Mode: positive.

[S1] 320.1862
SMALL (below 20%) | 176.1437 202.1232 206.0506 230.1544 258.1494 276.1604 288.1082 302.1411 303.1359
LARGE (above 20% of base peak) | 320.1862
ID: Best ion formula, uncertain: C18H26NO4+. tR 46 s.
Annotated peaks: 176.1437 = C12H18N+ | 202.1232 = C13H16NO+ | 230.1544 = C15H20NO+ (C3H6O3 lost) | 258.1494 = C16H20NO2+ (C2H6O2 lost) | 276.1604 = C16H22NO3+ (C2H4O lost) | 320.1862 = C18H26NO4+ precursor

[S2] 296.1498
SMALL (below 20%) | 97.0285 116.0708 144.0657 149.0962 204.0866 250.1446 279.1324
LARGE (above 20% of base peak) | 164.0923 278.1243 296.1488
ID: Ion C15H22NO5+, likely [M+H]+ of C15H21NO5; structure open. tR 47 s.
Annotated peaks: 97.0285 = C5H5O2+ | 116.0708 = C5H10NO2+ | 144.0657 = C6H10NO3+ | 149.0962 = C10H13O+ | 164.0923 = C6H14NO4+ | 204.0866 = C8H14NO5+ (C7H8 lost) | 250.1446 = C14H20NO3+ (CH2O2 lost) | 296.1488 = C15H22NO5+ precursor

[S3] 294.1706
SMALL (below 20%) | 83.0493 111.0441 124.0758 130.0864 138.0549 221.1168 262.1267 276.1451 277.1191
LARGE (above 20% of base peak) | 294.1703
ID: Best ion formula, uncertain: C16H24NO4+. tR 47 s.
Annotated peaks: 83.0493 = C5H7O+ | 111.0441 = C6H7O2+ | 124.0758 = C7H10NO+ | 130.0864 = C6H12NO2+ | 138.0549 = C7H8NO2+ | 221.1168 = C13H17O3+ (C3H7NO lost) | 294.1703 = C16H24NO4+ precursor

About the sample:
Source given for the study: Ocean Environmental Samples
MS platform: Q Exactive
Method: Q Exactive
Project: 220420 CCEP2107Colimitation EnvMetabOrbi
